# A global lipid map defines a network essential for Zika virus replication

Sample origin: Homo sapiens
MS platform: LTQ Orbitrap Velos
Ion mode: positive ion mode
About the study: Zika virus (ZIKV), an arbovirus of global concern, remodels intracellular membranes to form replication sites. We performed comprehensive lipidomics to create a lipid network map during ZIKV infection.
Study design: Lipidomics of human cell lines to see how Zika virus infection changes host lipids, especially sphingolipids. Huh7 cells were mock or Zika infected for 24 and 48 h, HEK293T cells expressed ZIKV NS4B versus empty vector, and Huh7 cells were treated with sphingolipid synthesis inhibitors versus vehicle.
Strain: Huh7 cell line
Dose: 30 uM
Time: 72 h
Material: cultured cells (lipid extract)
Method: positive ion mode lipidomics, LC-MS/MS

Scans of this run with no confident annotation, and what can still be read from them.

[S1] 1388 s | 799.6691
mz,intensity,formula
184.032,100,
658.669,50,
799.672,17,precursor
781.761,16,
657.675,8,
739.636,5,C45H88O5P+ (CH4N2O lost)
What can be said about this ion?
A weak lead: PE-Cer 44:1;O3, C46H93N2O7P, [M+H-H2O]+. This scan alone may not settle the call.

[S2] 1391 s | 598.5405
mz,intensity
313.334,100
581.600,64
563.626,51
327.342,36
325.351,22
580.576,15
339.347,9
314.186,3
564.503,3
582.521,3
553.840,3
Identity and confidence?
Tentative composition C36H72NO5+. This scan alone may not settle the call. Some main peaks are unassigned, so the spectrum may be mixed.

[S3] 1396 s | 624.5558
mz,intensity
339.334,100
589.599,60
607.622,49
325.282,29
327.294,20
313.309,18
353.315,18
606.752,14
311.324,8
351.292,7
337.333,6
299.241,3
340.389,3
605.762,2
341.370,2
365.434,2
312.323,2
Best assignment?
Tentative composition C38H74NO5+. Some main peaks are unassigned, so the spectrum may be mixed.

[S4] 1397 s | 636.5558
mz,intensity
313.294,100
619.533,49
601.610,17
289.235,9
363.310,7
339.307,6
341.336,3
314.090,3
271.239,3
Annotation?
Composition C39H74NO5+; not identified further. This scan alone may not settle the call. Some main peaks are unassigned, so the spectrum may be mixed.

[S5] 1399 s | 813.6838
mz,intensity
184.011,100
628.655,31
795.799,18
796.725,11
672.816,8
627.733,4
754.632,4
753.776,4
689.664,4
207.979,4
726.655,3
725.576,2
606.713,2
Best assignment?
Tentative composition C47H94N2O6P+. This scan alone may not settle the call.

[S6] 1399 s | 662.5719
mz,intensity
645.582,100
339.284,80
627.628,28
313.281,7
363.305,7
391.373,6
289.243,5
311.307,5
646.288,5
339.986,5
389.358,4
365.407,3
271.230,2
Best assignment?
Tentative composition C41H76NO5+. Some main peaks are unassigned, so the spectrum may be mixed.

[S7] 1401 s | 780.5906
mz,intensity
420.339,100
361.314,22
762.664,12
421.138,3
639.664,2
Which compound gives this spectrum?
Tentative composition C45H83NO7P+.

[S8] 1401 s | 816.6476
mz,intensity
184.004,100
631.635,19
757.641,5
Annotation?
Tentative composition C46H91NO8P+.

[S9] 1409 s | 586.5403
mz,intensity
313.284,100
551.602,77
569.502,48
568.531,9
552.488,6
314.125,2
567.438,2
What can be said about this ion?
Tentative composition C35H72NO5+. This scan alone may not settle the call. Some main peaks are unassigned, so the spectrum may be mixed.

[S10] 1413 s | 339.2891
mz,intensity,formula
339.290,100,precursor
95.085,12,C7H11+
135.117,11,C10H15+
121.101,10,C9H13+
97.101,9,C7H13+
109.101,8,C8H13+
265.253,6,C18H33O+ (C3H6O2 lost)
149.133,6,C11H17+
247.243,6,C18H31+ (C3H8O3 lost)
111.117,4,C8H15+
107.086,4,C8H11+
123.117,4,C9H15+
139.112,3,C9H15O+
163.148,3,C12H19+
93.070,3,C7H9+
125.096,2,C8H13O+
97.065,2,C6H9O+
111.080,2,C7H11O+
177.164,2,C13H21+
153.128,2,C10H17O+
165.164,2,C12H21+
137.133,2,C10H17+
151.148,1,C11H19+
191.180,1,C14H23+
167.143,1,C11H19O+
125.133,1,C9H17+
181.159,1,C12H21O+
195.174,1,C13H23O+
What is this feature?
Ion C21H39O3+, likely [M+H-H2O]+ of C21H40O4; structure open.

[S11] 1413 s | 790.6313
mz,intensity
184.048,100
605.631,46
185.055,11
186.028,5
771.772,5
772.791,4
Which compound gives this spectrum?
Tentative composition C44H89NO8P+.

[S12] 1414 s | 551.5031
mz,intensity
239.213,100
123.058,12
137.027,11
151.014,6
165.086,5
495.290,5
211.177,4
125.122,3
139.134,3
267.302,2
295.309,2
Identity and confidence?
Composition C35H67O4+; not identified further. This scan alone may not settle the call. Some main peaks are unassigned, so the spectrum may be mixed.

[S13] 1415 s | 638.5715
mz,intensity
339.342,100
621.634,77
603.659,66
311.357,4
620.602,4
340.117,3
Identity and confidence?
Composition C39H76NO5+; not identified further. This scan alone may not settle the call. Some main peaks are unassigned, so the spectrum may be mixed.

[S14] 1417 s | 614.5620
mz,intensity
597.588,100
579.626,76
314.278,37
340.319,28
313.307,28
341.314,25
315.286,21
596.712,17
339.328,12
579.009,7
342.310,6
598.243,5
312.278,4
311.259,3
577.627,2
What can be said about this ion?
Tentative composition C37H74NO5+. What was isolated is the M+2 isotope of that ion.

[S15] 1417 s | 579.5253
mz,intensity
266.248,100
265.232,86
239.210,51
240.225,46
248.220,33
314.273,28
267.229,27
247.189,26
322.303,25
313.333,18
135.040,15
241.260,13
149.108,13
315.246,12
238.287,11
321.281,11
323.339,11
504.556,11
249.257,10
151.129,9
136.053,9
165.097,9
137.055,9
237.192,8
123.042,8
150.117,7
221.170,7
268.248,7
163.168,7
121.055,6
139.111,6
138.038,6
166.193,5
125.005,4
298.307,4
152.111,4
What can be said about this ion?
Tentative composition C37H69O4+. What was isolated is the M+2 isotope of that ion.

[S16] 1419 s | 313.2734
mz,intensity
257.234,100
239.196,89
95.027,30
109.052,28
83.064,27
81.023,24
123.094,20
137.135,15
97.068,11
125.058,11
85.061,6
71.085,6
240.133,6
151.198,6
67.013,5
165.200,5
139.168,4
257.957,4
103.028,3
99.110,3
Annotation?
Composition C19H37O3+; not identified further. This scan alone may not settle the call. Some main peaks are unassigned, so the spectrum may be mixed.
